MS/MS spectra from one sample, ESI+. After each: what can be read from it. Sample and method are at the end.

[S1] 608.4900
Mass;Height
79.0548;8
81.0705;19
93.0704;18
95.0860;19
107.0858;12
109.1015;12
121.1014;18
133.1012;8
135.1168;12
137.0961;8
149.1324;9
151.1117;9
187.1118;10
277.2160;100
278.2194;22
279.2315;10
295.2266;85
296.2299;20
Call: Tentative composition C36H66NO6+. Observed at 5.9 min.
Peak formulas, by exact mass: m/z 79.0548 C6H7+; m/z 81.0705 C6H9+; m/z 93.0704 C7H9+; m/z 95.0860 C7H11+; m/z 107.0858 C8H11+; m/z 109.1015 C8H13+; m/z 121.1014 C9H13+; m/z 133.1012 C10H13+; m/z 135.1168 C10H15+; m/z 137.0961 C9H13O+; m/z 149.1324 C11H17+; m/z 151.1117 C10H15O+; m/z 187.1118 C13H15O+; m/z 277.2160 C18H29O2+; m/z 279.2315 C18H31O2+; m/z 295.2266 C18H31O3+

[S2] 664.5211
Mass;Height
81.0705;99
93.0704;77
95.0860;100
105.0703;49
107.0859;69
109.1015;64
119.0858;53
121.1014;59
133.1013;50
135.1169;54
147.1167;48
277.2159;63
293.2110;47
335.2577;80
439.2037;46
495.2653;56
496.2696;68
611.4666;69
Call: Fragments with one fitting formula: 147.1167 C11H15+, 135.1169 C10H15+, 133.1013 C10H13+, 121.1014 C9H13+, 119.0858 C9H11+, 109.1015 C8H13+, 107.0859 C8H11+, 105.0703 C8H9+, 95.0860 C7H11+, 93.0704 C7H9+, 81.0705 C6H9+. No confident formula. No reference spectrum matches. Observed at 5.9 min.

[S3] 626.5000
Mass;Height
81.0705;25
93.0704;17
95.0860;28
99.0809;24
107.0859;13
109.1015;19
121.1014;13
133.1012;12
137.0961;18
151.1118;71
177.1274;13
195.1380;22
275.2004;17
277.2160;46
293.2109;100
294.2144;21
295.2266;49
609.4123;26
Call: Likely formula C36H64O7 ([M+NH4]+, ion C36H68NO7+). Another ion of the same compound would help confirm this. Observed at 5.9 min.
Peak formulas, by exact mass: m/z 81.0705 C6H9+; m/z 93.0704 C7H9+; m/z 95.0860 C7H11+; m/z 99.0809 C6H11O+; m/z 107.0859 C8H11+; m/z 109.1015 C8H13+; m/z 121.1014 C9H13+; m/z 133.1012 C10H13+; m/z 137.0961 C9H13O+; m/z 151.1118 C10H15O+; m/z 177.1274 C12H17O+; m/z 195.1380 C12H19O2+; m/z 275.2004 C18H27O2+; m/z 277.2160 C18H29O2+; m/z 293.2109 C18H29O3+; m/z 295.2266 C18H31O3+

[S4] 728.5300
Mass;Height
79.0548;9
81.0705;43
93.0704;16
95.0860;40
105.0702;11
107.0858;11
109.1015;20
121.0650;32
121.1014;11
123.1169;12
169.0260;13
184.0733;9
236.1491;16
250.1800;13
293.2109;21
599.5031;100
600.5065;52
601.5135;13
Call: Fragments with one fitting formula: 123.1169 C9H15+, 121.1014 C9H13+, 109.1015 C8H13+, 107.0858 C8H11+, 105.0702 C8H9+, 95.0860 C7H11+, 93.0704 C7H9+, 81.0705 C6H9+, 79.0548 C6H7+. No confident formula. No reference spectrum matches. Observed at 5.6 min.

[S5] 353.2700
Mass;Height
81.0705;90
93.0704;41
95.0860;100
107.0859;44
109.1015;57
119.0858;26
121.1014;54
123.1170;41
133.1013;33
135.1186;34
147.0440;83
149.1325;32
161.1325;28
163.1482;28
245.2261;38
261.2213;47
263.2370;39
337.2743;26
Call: Tentative composition C21H37O4+. Observed at 5.0 min.
Peak formulas, by exact mass: m/z 81.0705 C6H9+; m/z 93.0704 C7H9+; m/z 95.0860 C7H11+; m/z 107.0859 C8H11+; m/z 109.1015 C8H13+; m/z 119.0858 C9H11+; m/z 121.1014 C9H13+; m/z 123.1170 C9H15+; m/z 133.1013 C10H13+; m/z 147.0440 C9H7O2+; m/z 149.1325 C11H17+; m/z 161.1325 C12H17+; m/z 163.1482 C12H19+; m/z 245.2261 C18H29+; m/z 261.2213 C18H29O+ (loss of C3H8O3); m/z 263.2370 C18H31O+ (loss of C3H6O3)

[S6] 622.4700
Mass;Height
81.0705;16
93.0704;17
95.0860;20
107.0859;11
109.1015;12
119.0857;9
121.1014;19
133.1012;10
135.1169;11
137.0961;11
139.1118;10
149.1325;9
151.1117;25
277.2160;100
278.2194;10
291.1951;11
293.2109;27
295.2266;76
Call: Likely formula C36H60O7 ([M+NH4]+, ion C36H64NO7+). Observed at 5.9 min.
Peak formulas, by exact mass: m/z 81.0705 C6H9+; m/z 93.0704 C7H9+; m/z 95.0860 C7H11+; m/z 107.0859 C8H11+; m/z 109.1015 C8H13+; m/z 119.0857 C9H11+; m/z 121.1014 C9H13+; m/z 133.1012 C10H13+; m/z 135.1169 C10H15+; m/z 137.0961 C9H13O+; m/z 139.1118 C9H15O+; m/z 149.1325 C11H17+; m/z 151.1117 C10H15O+; m/z 277.2160 C18H29O2+; m/z 291.1951 C18H27O3+; m/z 293.2109 C18H29O3+; m/z 295.2266 C18H31O3+

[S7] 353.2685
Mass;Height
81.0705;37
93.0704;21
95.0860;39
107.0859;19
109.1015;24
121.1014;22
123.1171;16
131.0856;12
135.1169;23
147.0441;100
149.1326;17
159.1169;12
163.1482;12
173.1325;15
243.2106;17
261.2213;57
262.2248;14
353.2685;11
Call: Likely formula C21H36O4 ([M+H]+, ion C21H37O4+). Observed at 4.8 min.
Peak formulas, by exact mass: m/z 81.0705 C6H9+; m/z 93.0704 C7H9+; m/z 95.0860 C7H11+; m/z 107.0859 C8H11+; m/z 109.1015 C8H13+; m/z 121.1014 C9H13+; m/z 123.1171 C9H15+; m/z 131.0856 C10H11+; m/z 135.1169 C10H15+; m/z 147.0441 C9H7O2+; m/z 149.1326 C11H17+; m/z 159.1169 C12H15+; m/z 163.1482 C12H19+; m/z 173.1325 C13H17+; m/z 243.2106 C18H27+; m/z 261.2213 C18H29O+ (loss of C3H8O3); m/z 353.2685 precursor

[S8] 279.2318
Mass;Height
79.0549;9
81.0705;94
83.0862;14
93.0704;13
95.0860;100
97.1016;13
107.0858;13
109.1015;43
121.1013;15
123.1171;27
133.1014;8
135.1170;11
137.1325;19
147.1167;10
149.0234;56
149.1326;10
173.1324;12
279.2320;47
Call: Probably FA 18:3, C18H30O2, as [M+H]+. Observed at 5.7 min.
Peak formulas, by exact mass: m/z 79.0549 C6H7+; m/z 81.0705 C6H9+; m/z 83.0862 C6H11+; m/z 93.0704 C7H9+; m/z 95.0860 C7H11+; m/z 97.1016 C7H13+; m/z 107.0858 C8H11+; m/z 109.1015 C8H13+; m/z 121.1013 C9H13+; m/z 123.1171 C9H15+; m/z 133.1014 C10H13+; m/z 135.1170 C10H15+; m/z 137.1325 C10H17+; m/z 147.1167 C11H15+; m/z 149.1326 C11H17+; m/z 279.2320 precursor

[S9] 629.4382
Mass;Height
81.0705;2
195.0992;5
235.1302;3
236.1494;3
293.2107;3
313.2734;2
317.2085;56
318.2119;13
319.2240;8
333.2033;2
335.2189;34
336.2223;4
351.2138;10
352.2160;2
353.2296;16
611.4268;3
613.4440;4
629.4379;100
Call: Likely formula C36H62O7 ([M+Na]+, ion C36H62NaO7+). Observed at 5.7 min.
Peak formulas, by exact mass: m/z 195.0992 C9H16NaO3+; m/z 235.1302 C12H20NaO3+; m/z 317.2085 C18H30NaO3+; m/z 319.2240 C18H32NaO3+; m/z 335.2189 C18H32NaO4+; m/z 351.2138 C18H32NaO5+; m/z 353.2296 C18H34NaO5+; m/z 611.4268 C36H60NaO6+ (loss of H2O); m/z 629.4379 precursor

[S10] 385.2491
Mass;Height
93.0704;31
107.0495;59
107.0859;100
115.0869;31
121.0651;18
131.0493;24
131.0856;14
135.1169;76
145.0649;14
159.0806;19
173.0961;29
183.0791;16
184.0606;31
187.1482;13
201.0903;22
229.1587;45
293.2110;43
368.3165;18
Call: Tentative composition C23H33N2O3+. Observed at 5.0 min.
Peak formulas, by exact mass: m/z 93.0704 C7H9+; m/z 107.0495 C7H7O+; m/z 107.0859 C8H11+; m/z 115.0869 C5H11N2O+; m/z 121.0651 C8H9O+; m/z 131.0493 C9H7O+; m/z 131.0856 C10H11+; m/z 135.1169 C10H15+; m/z 145.0649 C10H9O+; m/z 159.0806 C11H11O+; m/z 173.0961 C12H13O+; m/z 187.1482 C14H19+; m/z 229.1587 C16H21O+; m/z 293.2110 C18H29O3+ (loss of C5H4N2)

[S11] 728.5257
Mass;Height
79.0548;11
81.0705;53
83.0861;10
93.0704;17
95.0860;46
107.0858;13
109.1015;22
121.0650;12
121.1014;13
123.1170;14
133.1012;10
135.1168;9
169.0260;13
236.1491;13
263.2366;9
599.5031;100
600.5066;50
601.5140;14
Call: Tentative composition C40H75NO8P+. This scan alone may not settle the call. Observed at 5.7 min.
Peak formulas, by exact mass: m/z 79.0548 C6H7+; m/z 81.0705 C6H9+; m/z 83.0861 C6H11+; m/z 93.0704 C7H9+; m/z 95.0860 C7H11+; m/z 107.0858 C8H11+; m/z 109.1015 C8H13+; m/z 121.0650 C8H9O+; m/z 121.1014 C9H13+; m/z 123.1170 C9H15+; m/z 133.1012 C10H13+; m/z 135.1168 C10H15+; m/z 169.0260 C4H10O5P+; m/z 236.1491 C10H22NO5+; m/z 263.2366 C18H31O+; m/z 599.5031 C39H67O4+
Chance of each structure for C40H71O8P [M+NH4]+: CCCCCC=CCC=CCCCCCCCC(=O)OCC(COP(=O)(O)OC)OC(=O)CCCCCCCC=CCC=CCCCCC, p=0.07; not listed, p=0.93

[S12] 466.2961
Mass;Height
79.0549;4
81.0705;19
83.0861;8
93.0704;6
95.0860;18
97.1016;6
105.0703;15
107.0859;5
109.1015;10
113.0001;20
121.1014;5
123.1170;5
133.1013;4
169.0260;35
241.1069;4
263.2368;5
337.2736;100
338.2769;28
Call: [M+NH4]+ of C22H41O7P; a weak lead is CCCCCC=CCC=CCCCCCCCC(=O)OCC(O)COP(=O)(O)OC or something close to it. Observed at 5.4 min.
Peak formulas, by exact mass: m/z 79.0549 C6H7+; m/z 81.0705 C6H9+; m/z 83.0861 C6H11+; m/z 93.0704 C7H9+; m/z 95.0860 C7H11+; m/z 97.1016 C7H13+; m/z 105.0703 C8H9+; m/z 107.0859 C8H11+; m/z 109.1015 C8H13+; m/z 113.0001 CH6O4P+; m/z 121.1014 C9H13+; m/z 123.1170 C9H15+; m/z 133.1013 C10H13+; m/z 169.0260 C4H10O5P+; m/z 263.2368 C18H31O+; m/z 337.2736 C21H37O3+
Chance of each structure for C22H41O7P [M+NH4]+: CCCCCC=CCC=CCCCCCCCC(=O)OCC(O)COP(=O)(O)OC, p=0.51; CCCCCC=CCC=CCCCCCCCC(=O)OC(CO)COP(=O)(O)OC (in silico), p=0.04; not listed, p=0.45

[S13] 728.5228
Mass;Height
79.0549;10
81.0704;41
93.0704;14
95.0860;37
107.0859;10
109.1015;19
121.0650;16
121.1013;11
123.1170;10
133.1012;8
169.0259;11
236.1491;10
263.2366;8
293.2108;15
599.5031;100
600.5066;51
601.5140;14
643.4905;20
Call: [M+NH4]+ of C40H71O8P; probably CCCCCC=CCC=CCCCCCCCC(=O)OCC(COP(=O)(O)OC)OC(=O)CCCCCCCC=CCC=CCCCCC or a near isomer. Observed at 5.8 min.
Peak formulas, by exact mass: m/z 79.0549 C6H7+; m/z 81.0704 C6H9+; m/z 93.0704 C7H9+; m/z 95.0860 C7H11+; m/z 107.0859 C8H11+; m/z 109.1015 C8H13+; m/z 121.0650 C8H9O+; m/z 121.1013 C9H13+; m/z 123.1170 C9H15+; m/z 133.1012 C10H13+; m/z 169.0259 C4H10O5P+; m/z 236.1491 C10H22NO5+; m/z 263.2366 C18H31O+; m/z 293.2108 C18H29O3+; m/z 599.5031 C39H67O4+
Chance of each structure for C40H71O8P [M+NH4]+: CCCCCC=CCC=CCCCCCCCC(=O)OCC(COP(=O)(O)OC)OC(=O)CCCCCCCC=CCC=CCCCCC, p=0.71; CCC=CCC=CCC=CCCCCCCCCCC(=O)OC(COC(=O)CCCCCCCC=CCCCCCC)COP(=O)(O)OC, p=0.03; not listed, p=0.26

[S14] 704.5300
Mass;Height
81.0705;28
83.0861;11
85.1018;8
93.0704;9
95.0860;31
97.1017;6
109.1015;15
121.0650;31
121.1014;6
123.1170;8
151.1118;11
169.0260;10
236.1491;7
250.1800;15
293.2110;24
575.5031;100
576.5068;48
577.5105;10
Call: Fragments with one fitting formula: 123.1170 C9H15+, 121.1014 C9H13+, 109.1015 C8H13+, 97.1017 C7H13+, 95.0860 C7H11+, 93.0704 C7H9+, 85.1018 C6H13+, 83.0861 C6H11+, 81.0705 C6H9+. No confident formula. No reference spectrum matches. Observed at 5.9 min.

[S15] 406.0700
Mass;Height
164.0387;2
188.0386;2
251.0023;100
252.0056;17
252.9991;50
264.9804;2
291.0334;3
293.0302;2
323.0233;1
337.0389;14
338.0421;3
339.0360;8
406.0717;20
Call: [M+H]+ of C19H17Cl2N3O3, probably Difenoconazole, CC1COC(Cn2cncn2)(c2ccc(Oc3ccc(Cl)cc3)cc2Cl)O1. Observed at 5.2 min.
Peak formulas, by exact mass: m/z 251.0023 C13H9Cl2O+; m/z 406.0717 precursor
Chance of each structure for C19H17Cl2N3O3 [M+H]+: Difenoconazole, CC1COC(Cn2cncn2)(c2ccc(Oc3ccc(Cl)cc3)cc2Cl)O1, p=0.90; not listed, p=0.10

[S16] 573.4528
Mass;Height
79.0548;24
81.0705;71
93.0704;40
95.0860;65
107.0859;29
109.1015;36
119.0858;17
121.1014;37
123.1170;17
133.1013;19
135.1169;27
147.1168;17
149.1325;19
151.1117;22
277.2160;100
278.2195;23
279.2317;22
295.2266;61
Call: Tentative composition C36H61O5+. Observed at 5.9 min.
Peak formulas, by exact mass: m/z 79.0548 C6H7+; m/z 81.0705 C6H9+; m/z 93.0704 C7H9+; m/z 95.0860 C7H11+; m/z 107.0859 C8H11+; m/z 109.1015 C8H13+; m/z 119.0858 C9H11+; m/z 121.1014 C9H13+; m/z 123.1170 C9H15+; m/z 133.1013 C10H13+; m/z 135.1169 C10H15+; m/z 147.1168 C11H15+; m/z 149.1325 C11H17+; m/z 151.1117 C10H15O+; m/z 277.2160 C18H29O2+; m/z 279.2317 C18H31O2+; m/z 295.2266 C18H31O3+

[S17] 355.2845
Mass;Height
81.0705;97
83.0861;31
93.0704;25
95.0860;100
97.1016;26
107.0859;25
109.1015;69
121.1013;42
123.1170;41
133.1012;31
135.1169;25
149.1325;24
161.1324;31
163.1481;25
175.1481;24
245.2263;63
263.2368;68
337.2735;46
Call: Likely formula C21H38O4 ([M+H]+, ion C21H39O4+). Observed at 5.6 min.
Peak formulas, by exact mass: m/z 81.0705 C6H9+; m/z 83.0861 C6H11+; m/z 93.0704 C7H9+; m/z 95.0860 C7H11+; m/z 97.1016 C7H13+; m/z 107.0859 C8H11+; m/z 109.1015 C8H13+; m/z 121.1013 C9H13+; m/z 123.1170 C9H15+; m/z 133.1012 C10H13+; m/z 135.1169 C10H15+; m/z 149.1325 C11H17+; m/z 161.1324 C12H17+; m/z 163.1481 C12H19+; m/z 175.1481 C13H19+; m/z 245.2263 C18H29+; m/z 263.2368 C18H31O+ (loss of C3H8O3); m/z 337.2735 C21H37O3+ (loss of H2O)

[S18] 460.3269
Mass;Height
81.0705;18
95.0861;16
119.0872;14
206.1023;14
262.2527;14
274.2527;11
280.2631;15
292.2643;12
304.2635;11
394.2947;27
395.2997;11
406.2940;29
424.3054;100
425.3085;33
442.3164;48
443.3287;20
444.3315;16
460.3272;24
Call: Tentative composition C24H46NO7+. This scan alone may not settle the call. Observed at 4.8 min.
Peak formulas, by exact mass: m/z 81.0705 C6H9+; m/z 95.0861 C7H11+; m/z 206.1023 C8H16NO5+; m/z 262.2527 C18H32N+; m/z 280.2631 C18H34NO+; m/z 292.2643 C19H34NO+; m/z 394.2947 C23H40NO4+ (loss of CH6O3); m/z 424.3054 C24H42NO5+ (loss of 2 H2O); m/z 442.3164 C24H44NO6+ (loss of H2O); m/z 460.3272 precursor

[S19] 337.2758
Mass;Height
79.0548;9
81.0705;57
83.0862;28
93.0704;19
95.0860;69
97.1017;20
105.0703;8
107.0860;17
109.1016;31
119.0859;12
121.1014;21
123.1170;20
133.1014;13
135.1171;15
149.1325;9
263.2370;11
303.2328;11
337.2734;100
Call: Tentatively the lipid MG 18:2 (C21H38O4, [M+H-H2O]+). Observed at 5.3 min.
Peak formulas, by exact mass: m/z 79.0548 C6H7+; m/z 81.0705 C6H9+; m/z 83.0862 C6H11+; m/z 93.0704 C7H9+; m/z 95.0860 C7H11+; m/z 97.1017 C7H13+; m/z 105.0703 C8H9+; m/z 107.0860 C8H11+; m/z 109.1016 C8H13+; m/z 119.0859 C9H11+; m/z 121.1014 C9H13+; m/z 123.1170 C9H15+; m/z 133.1014 C10H13+; m/z 135.1171 C10H15+; m/z 149.1325 C11H17+; m/z 263.2370 C18H31O+ (loss of C3H6O2); m/z 303.2328 C20H31O2+ (loss of CH6O); m/z 337.2734 precursor

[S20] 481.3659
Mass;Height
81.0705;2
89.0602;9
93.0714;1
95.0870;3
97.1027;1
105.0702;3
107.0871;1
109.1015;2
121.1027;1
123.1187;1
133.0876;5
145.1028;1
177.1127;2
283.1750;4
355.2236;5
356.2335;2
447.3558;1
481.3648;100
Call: Fragments with one fitting formula: 109.1015 C8H13+, 105.0702 C8H9+, 89.0602 C4H9O2+, 81.0705 C6H9+. Commonly read as 89.0602 (polyethylene glycol unit), though other structures fit. No confident formula. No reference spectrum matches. Observed at 5.7 min.

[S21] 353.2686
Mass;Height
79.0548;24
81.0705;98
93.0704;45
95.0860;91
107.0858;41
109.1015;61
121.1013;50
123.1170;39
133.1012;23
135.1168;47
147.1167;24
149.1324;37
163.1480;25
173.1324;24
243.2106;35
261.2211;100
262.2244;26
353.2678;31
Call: Tentatively the lipid MG 18:3 (C21H36O4, [M+H]+). Observed at 5.4 min.
Peak formulas, by exact mass: m/z 79.0548 C6H7+; m/z 81.0705 C6H9+; m/z 93.0704 C7H9+; m/z 95.0860 C7H11+; m/z 107.0858 C8H11+; m/z 109.1015 C8H13+; m/z 121.1013 C9H13+; m/z 123.1170 C9H15+; m/z 133.1012 C10H13+; m/z 135.1168 C10H15+; m/z 147.1167 C11H15+; m/z 149.1324 C11H17+; m/z 163.1480 C12H19+; m/z 173.1324 C13H17+; m/z 243.2106 C18H27+; m/z 261.2211 C18H29O+ (loss of C3H8O3); m/z 353.2678 precursor

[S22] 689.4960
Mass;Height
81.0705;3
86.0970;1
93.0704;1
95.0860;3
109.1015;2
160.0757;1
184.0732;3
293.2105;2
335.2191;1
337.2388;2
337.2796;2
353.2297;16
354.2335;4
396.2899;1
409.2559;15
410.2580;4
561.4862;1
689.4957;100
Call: Tentative composition C39H70NaO8+. The call may need more than this one scan. Observed at 5.9 min.
Peak formulas, by exact mass: m/z 81.0705 C6H9+; m/z 93.0704 C7H9+; m/z 95.0860 C7H11+; m/z 109.1015 C8H13+; m/z 184.0732 C9H12O4+•; m/z 335.2191 C18H32NaO4+; m/z 337.2388 C20H33O4+; m/z 353.2297 C18H34NaO5+; m/z 409.2559 C21H38NaO6+; m/z 689.4957 precursor

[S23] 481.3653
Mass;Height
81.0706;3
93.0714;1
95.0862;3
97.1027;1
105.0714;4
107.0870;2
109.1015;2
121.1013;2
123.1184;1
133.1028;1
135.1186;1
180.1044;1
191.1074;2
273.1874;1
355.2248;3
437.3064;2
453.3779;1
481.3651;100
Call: Fragments with one fitting formula: 121.1013 C9H13+, 109.1015 C8H13+, 95.0862 C7H11+, 81.0706 C6H9+. No confident formula. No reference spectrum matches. Observed at 5.8 min.

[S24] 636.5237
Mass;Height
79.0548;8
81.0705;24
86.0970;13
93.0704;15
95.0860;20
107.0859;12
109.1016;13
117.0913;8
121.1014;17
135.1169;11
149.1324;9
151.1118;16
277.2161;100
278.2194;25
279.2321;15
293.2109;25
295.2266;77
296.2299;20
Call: Fragments with one fitting formula: 149.1324 C11H17+, 135.1169 C10H15+, 121.1014 C9H13+, 117.0913 C6H13O2+, 109.1016 C8H13+, 107.0859 C8H11+, 95.0860 C7H11+, 93.0704 C7H9+, 86.0970 C5H12N+, 81.0705 C6H9+, 79.0548 C6H7+. No confident formula. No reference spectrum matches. Observed at 5.9 min.

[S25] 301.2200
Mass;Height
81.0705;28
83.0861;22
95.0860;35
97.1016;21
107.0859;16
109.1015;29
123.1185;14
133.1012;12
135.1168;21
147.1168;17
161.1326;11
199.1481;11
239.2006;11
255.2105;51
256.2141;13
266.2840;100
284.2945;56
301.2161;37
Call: Fragments with one fitting formula: 109.1015 C8H13+, 97.1016 C7H13+, 95.0860 C7H11+, 83.0861 C6H11+, 81.0705 C6H9+. No confident formula. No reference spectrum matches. Observed at 5.0 min.

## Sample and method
Source: Zea mays
Acquired on: Q-Exactive
Method: Q-Exactive LC-MS/MS
Health: healthy
Dataset: 3D-Maize I
Repository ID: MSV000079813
